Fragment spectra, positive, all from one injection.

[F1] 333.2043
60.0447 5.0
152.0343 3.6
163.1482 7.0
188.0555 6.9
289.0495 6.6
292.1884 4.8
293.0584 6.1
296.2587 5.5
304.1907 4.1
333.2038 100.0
Composition C18H30NaO4+; not identified further. This scan alone may not settle the call. It comes off at 322 s.

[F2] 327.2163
81.0700 51.5 = C6H9+
93.0700 40.2 = C7H9+
95.0856 65.8 = C7H11+
111.0805 63.9 = C7H11O+
119.0856 39.7 = C9H11+
125.0962 37.5 = C8H13O+
137.0964 42.3 = C9H13O+
150.0913 40.6
164.1071 100.0
291.1960 99.3 = C18H27O3+ (2 H2O lost)
Composition C18H31O5+; not identified further. It comes off at 322 s.

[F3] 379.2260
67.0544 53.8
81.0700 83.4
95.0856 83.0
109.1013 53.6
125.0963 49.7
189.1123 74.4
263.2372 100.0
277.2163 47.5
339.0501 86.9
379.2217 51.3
Fragments with one fitting formula: 125.0963 C8H13O+, 109.1013 C8H13+, 95.0856 C7H11+, 81.0700 C6H9+, 67.0544 C5H7+. It comes off at 323 s.

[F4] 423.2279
69.0700 14.3 = C5H9+
121.0648 100.0 = C8H9O+
122.0680 5.1
136.0758 11.5 = C8H10NO+
164.1071 36.0 = C10H14NO+
175.1119 9.4 = C12H15O+
327.1702 9.5 = C19H23N2O3+ (C6H8O lost)
355.1652 59.6 = C20H23N2O4+ (C5H8 lost)
356.1685 8.3
423.2290 7.2 = C25H31N2O4+ (precursor)
Likely Alternarizine B, COc1ccc(CC2C(=O)NC(Cc3ccc(OCC=C(C)C)cc3)C(=O)N2C)cc1 or a close isomer (C25H30N2O4, [M+H]+). Class: Carboxylic acids and derivatives. It comes off at 323 s.
Ranked candidates for C25H30N2O4 [M+H]+: Alternarizine B, COc1ccc(CC2C(=O)NC(Cc3ccc(OCC=C(C)C)cc3)C(=O)N2C)cc1: 74%; not listed: 26%

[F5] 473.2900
71.0493 100.0 = C4H7O+
81.0699 42.6 = C6H9+
83.0856 66.2 = C6H11+
85.0648 64.9 = C5H9O+
95.0856 44.2 = C7H11+
111.0805 52.5 = C7H11O+
215.1431 65.5 = C15H19O+
347.2219 72.6 = C21H31O4+
441.2622 54.6 = C27H37O5+ (CH4O lost)
473.2913 96.1 = C28H41O6+ (precursor)
Best ion formula, uncertain: C28H41O6+. It comes off at 324 s.

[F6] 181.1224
79.0543 16.9 = C6H7+
81.0699 40.4 = C6H9+
93.0700 27.1 = C7H9+ (C4H8O2 lost)
107.0856 19.9 = C8H11+ (C3H6O2 lost)
121.0649 15.7 = C8H9O+ (C3H8O lost)
121.1012 100.0
135.1169 38.5 = C10H15+ (CH2O2 lost)
145.1012 23.9 = C11H13+ (2 H2O lost)
163.1117 36.0 = C11H15O+ (H2O lost)
181.1219 32.4 = C11H17O2+ (precursor)
Likely formula C11H16O2 ([M+H]+, ion C11H17O2+). It comes off at 324 s.

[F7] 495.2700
95.0855 2.3 = C7H11+
287.1982 3.1 = C17H28NaO2+
369.2043 4.9 = C21H30NaO4+
387.2139 15.6 = C21H32NaO5+
388.2165 2.2
436.2462 4.5
453.2710 2.1
454.2596 3.3
463.2461 2.4 = C27H36NaO5+ (CH4O lost)
495.2738 100.0 = C28H40NaO6+ (precursor)
Likely formula C28H40O6 ([M+Na]+, ion C28H40NaO6+). This scan alone may not settle the call. It comes off at 325 s.

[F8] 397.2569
81.0699 6.2 = C6H9+
93.0699 6.0 = C7H9+
95.0855 6.5 = C7H11+
107.0855 8.3 = C8H11+
121.1012 16.4
159.1168 5.2 = C12H15+
175.1232 28.4
269.1898 7.0 = C19H25O+
351.2317 7.8
397.2566 100.0 = C22H37O6+ (precursor)
Best ion formula, uncertain: C22H37O6+. This scan alone may not settle the call. It comes off at 326 s.

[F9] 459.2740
81.0699 26.0 = C6H9+
85.0648 39.6 = C5H9O+
95.0856 30.7 = C7H11+
113.0598 30.2 = C6H9O2+
215.1431 33.7 = C15H19O+
229.1588 35.5 = C16H21O+
257.1538 32.7 = C17H21O2+
281.1541 24.9 = C19H21O2+
441.2583 66.0
459.2720 100.0 = C27H39O6+ (precursor)
Composition C27H39O6+; not identified further. This scan alone may not settle the call. It comes off at 326 s.

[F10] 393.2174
69.0700 26.6 = C5H9+
127.0502 12.8 = C5H7N2O2+
134.0965 100.0 = C9H12N+
136.0758 32.5 = C8H10NO+
150.0914 11.1 = C9H12NO+
175.1118 35.9 = C12H15O+
297.1597 23.6 = C18H21N2O2+ (C6H8O lost)
325.1545 86.9 = C19H21N2O3+ (C5H8 lost)
326.1577 12.1
393.2177 17.8 = C24H29N2O3+ (precursor)
Likely Alternarizine A, CC(C)=CCOc1ccc(CC2NC(=O)C(Cc3ccccc3)N(C)C2=O)cc1 or a close isomer (C24H28N2O3, [M+H]+). Class: Carboxylic acids and derivatives. It comes off at 326 s.
Ranked candidates for C24H28N2O3 [M+H]+: Alternarizine A, CC(C)=CCOc1ccc(CC2NC(=O)C(Cc3ccccc3)N(C)C2=O)cc1: 72%; not listed: 28%

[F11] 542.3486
95.0857 19.5 = C7H11+
107.0492 100.0 = C7H7O+
135.1170 25.0 = C10H15+
154.9417 16.9
168.1020 47.4 = C9H14NO2+
172.9523 35.4
190.9630 18.7
300.1599 20.6 = C18H22NO3+
373.1451 46.2
399.1610 16.9
Best ion formula, uncertain: C32H48NO6+. It comes off at 327 s.

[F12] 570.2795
120.9662 27.7
164.0083 27.1 = C2H8NNaO4P+
429.2611 100.0 = C24H38NaO5+
430.2645 15.0
527.2385 5.0 = C24H41NaO9P+ (C2H5N lost)
570.2794 15.5 = C26H46NNaO9P+ (precursor)
Likely AKML D, CC1CCCC=CCCCCCCCCC(O)C(O)C2OC2C(OP(=O)(O)OCCN)CC=CC(=O)O1 (C26H46NO9P, [M+Na]+). It comes off at 327 s.
Ranked candidates for C26H46NO9P [M+Na]+: AKML D, CC1CCCC=CCCCCCCCCC(O)C(O)C2OC2C(OP(=O)(O)OCCN)CC=CC(=O)O1: 73%; not listed: 27%

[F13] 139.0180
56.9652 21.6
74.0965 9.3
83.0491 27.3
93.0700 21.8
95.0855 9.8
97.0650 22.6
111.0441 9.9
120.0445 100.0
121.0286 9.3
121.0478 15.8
Probably not a sample metabolite as such: calcium adduct ion, CaC4H7N2O+. This scan alone may not settle the call. It comes off at 329 s.

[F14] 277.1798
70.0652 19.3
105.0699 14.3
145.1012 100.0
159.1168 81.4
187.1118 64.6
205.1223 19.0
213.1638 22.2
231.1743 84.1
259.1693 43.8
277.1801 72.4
Neutral losses: H2O to 259.1693, CH2O2 to 231.1743, CH2O2 + H2O to 213.1638. Fragments with one fitting formula: 159.1168 C12H15+, 145.1012 C11H13+, 105.0699 C8H9+, 70.0652 C4H8N+. It comes off at 331 s.

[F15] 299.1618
81.0699 3.1 = C6H9+
95.0855 2.7 = C7H11+
107.0855 1.7 = C8H11+
109.1012 1.3 = C8H13+
119.0856 1.7 = C9H11+
133.1012 1.5 = C10H13+
145.1012 1.4 = C11H13+
280.2633 3.6
281.1900 4.4
299.1620 100.0 = C17H24NaO3+ (precursor)
Composition C17H24NaO3+; not identified further. This ion alone may not settle the call. It comes off at 332 s.

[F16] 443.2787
85.0631 11.6
265.1590 16.7 = C19H21O+
283.1696 17.5 = C19H23O2+
311.2006 19.9 = C21H27O2+
389.2467 12.9 = C27H33O2+ (3 H2O lost)
407.2579 74.7 = C27H35O3+ (2 H2O lost)
408.2606 16.6
425.2674 53.3 = C27H37O4+ (H2O lost)
426.2697 11.6
443.2786 100.0 = C27H39O5+ (precursor)
Likely formula C27H38O5 ([M+H]+, ion C27H39O5+). It comes off at 333 s.
Ranked candidates for C27H38O5 [M+H]+: CC1CCC2(OC1)OC1CC3C4CC=C5CC(=O)CCC5(C)C4CC(=O)C3(C)C1(O)C2C: 13%; not listed: 87%

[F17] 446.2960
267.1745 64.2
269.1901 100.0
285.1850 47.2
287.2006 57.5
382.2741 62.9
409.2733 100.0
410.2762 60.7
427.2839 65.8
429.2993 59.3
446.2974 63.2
Neutral losses: 2 H2O to 410.2762. It comes off at 333 s.

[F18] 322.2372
145.1012 74.0 = C11H13+
159.1169 65.0 = C12H15+
161.1325 14.9 = C12H17+
185.1326 66.1
187.1119 65.8
205.1224 20.8 = C13H17O2+
213.1640 22.4 = C16H21+
231.1745 87.9 = C16H23O+ (C3H9NO2 lost)
259.1695 56.4 = C17H23O2+ (C2H9NO lost)
277.1799 100.0 = C17H25O3+ (C2H7N lost)
Best ion formula, uncertain: C19H32NO3+. It comes off at 334 s.

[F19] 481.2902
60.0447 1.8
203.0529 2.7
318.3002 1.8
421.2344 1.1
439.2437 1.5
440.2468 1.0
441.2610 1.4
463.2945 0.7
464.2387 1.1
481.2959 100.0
Neutral losses: C3H6 to 439.2437. Fragments with one fitting formula: 60.0447 C2H6NO+. It comes off at 334 s.

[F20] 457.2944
81.0700 35.2 = C6H9+
95.0856 11.8 = C7H11+
109.0649 5.6 = C7H9O+
109.1013 6.2 = C8H13+
123.1169 100.0 = C9H15+
127.0754 23.9 = C7H11O2+
187.0757 5.8 = C12H11O2+
243.1381 6.1 = C16H19O2+
313.2163 61.0 = C21H29O2+
314.2197 8.3
Best ion formula, uncertain: C28H41O5+. It comes off at 334 s.

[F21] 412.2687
85.0649 12.9 = C5H9O+
91.0542 9.6 = C7H7+
105.0700 24.9 = C8H9+
119.0856 15.7 = C9H11+
161.1325 100.0 = C12H17+
189.1276 24.2 = C13H17O+
243.1745 13.0
261.1852 67.9 = C17H25O2+
269.1902 16.8 = C19H25O+
377.2325 25.9 = C22H33O5+ (H2O + NH3 lost)
Best ion formula, uncertain: C22H38NO6+. This scan alone may not settle the call. It comes off at 336 s.

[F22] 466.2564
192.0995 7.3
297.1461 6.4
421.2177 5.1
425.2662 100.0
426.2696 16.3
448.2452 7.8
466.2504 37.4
Best ion formula, uncertain: C26H37NNaO5+. This ion alone may not settle the call. Some main peaks are unassigned, so the spectrum may be mixed. It comes off at 337 s.

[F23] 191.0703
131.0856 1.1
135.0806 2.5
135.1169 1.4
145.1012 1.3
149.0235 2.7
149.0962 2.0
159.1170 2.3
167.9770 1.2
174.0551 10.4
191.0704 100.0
Best ion formula, uncertain: C11H11O3+. Possibly formed in the source. It comes off at 337 s.

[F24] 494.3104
135.0805 42.3 = C9H11O+
173.0962 13.1 = C12H13O+
209.1173 100.0 = C12H17O3+ (piece *C(C)(C)c1ccc(OCC(O)CO)cc1)
210.1207 7.1
Likely CCCCOCCOCC(O)COc1ccc(C(C)(C)c2ccc(OCC(O)CO)cc2)cc1 (C27H40O7, [M+NH4]+). Class: Benzene and substituted derivatives. It comes off at 338 s.
Ranked candidates for C27H40O7 [M+NH4]+: CCCCOCCOCC(O)COc1ccc(C(C)(C)c2ccc(OCC(O)CO)cc2)cc1: 78%; not listed: 22%

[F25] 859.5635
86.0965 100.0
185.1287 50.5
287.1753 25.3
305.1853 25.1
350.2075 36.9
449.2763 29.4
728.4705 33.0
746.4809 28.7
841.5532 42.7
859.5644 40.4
Neutral losses: H2O to 841.5532. Fragments with one fitting formula: 86.0965 C5H12N+. It comes off at 338 s.

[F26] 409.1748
81.0699 1.2 = C6H9+
85.0648 2.2 = C5H9O+
95.0856 1.3 = C7H11+
107.0855 1.4 = C8H11+
113.0597 1.2 = C6H9O2+
147.1168 1.2 = C11H15+
267.1744 3.8 = C19H23O+
351.2682 1.7
391.2616 2.3
409.1751 100.0 = C21H26N2NaO5+ (precursor)
Best ion formula, uncertain: C21H26N2NaO5+. This ion alone may not settle the call. It comes off at 339 s.

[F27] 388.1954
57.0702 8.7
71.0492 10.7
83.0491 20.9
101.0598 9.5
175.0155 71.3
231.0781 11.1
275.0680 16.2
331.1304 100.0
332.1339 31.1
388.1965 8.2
Fragments with one fitting formula: 101.0598 C5H9O2+, 83.0491 C5H7O+, 71.0492 C4H7O+, 57.0702 C4H9+. It comes off at 339 s.

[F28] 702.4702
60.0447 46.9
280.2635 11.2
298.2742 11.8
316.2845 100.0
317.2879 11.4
Fragments with one fitting formula: 60.0447 C2H6NO+. Candidate ion formulas, none certain: C36H68N3O8S+ 0.24. It comes off at 340 s.

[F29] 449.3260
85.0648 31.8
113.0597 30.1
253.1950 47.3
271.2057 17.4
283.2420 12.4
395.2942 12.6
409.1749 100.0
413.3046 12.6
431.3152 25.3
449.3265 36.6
Best ion formula, uncertain: C27H45O5+. It comes off at 340 s.

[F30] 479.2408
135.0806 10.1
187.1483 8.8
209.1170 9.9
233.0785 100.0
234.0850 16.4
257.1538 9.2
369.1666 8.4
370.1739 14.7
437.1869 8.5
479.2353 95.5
Fragments with one fitting formula: 135.0806 C9H11O+. It comes off at 340 s.

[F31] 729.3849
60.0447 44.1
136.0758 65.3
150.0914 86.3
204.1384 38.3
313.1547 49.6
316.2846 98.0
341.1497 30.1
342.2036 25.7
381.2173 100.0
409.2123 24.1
Fragments with one fitting formula: 150.0914 C9H12NO+, 136.0758 C8H10NO+, 60.0447 C2H6NO+. It comes off at 341 s.

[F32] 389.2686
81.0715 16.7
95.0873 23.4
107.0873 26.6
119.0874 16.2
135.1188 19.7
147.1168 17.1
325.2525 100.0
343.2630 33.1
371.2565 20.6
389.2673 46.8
Neutral losses: CH2O2 to 343.2630, CH2O2 + H2O to 325.2525. Candidate ion formulas, none certain: C24H37O4+ 0.84. Assuming C24H37O4+: fragments: 343.2630 C23H35O2+, 325.2525 C23H33O+, 147.1168 C11H15+. It comes off at 342 s.

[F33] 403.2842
81.0699 82.8 = C6H9+
93.0700 63.8 = C7H9+
95.0856 100.0 = C7H11+
107.0856 82.4 = C8H11+
109.1013 66.3 = C8H13+
121.1013 86.6
135.1169 70.4 = C10H15+
367.2630 54.9 = C25H35O2+ (2 H2O lost)
385.2742 64.1 = C25H37O3+ (H2O lost)
403.2862 72.3 = C25H39O4+ (precursor)
[M+H]+ of C25H38O4; best candidate, uncertain: terpestacin, CC1=CCC2(C)C(=O)C(O)=C(C(C)CO)C2CC=C(C)C(O)CCC(C)=CCC1. It comes off at 342 s.
Ranked candidates for C25H38O4 [M+H]+: terpestacin, CC1=CCC2(C)C(=O)C(O)=C(C(C)CO)C2CC=C(C)C(O)CCC(C)=CCC1: 51%; not listed: 49%

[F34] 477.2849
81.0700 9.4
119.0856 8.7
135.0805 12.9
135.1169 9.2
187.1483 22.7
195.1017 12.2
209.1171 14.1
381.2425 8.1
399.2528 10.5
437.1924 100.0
Best ion formula, uncertain: C27H41O7+. Some main peaks are unassigned, so the spectrum may be mixed. It comes off at 343 s.

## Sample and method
Organism or sample type: Alternaria
Acquired on: Q Exactive
Preparation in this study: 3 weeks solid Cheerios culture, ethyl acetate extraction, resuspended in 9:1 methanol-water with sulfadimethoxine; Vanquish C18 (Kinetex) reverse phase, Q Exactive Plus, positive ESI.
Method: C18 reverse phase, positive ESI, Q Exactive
Material: fungal culture extract
Time: 3 weeks
Extract: ethyl acetate
Project: Chemical and Genetic Fungal Diversity
Keywords: LCMS, ALTERNARIA
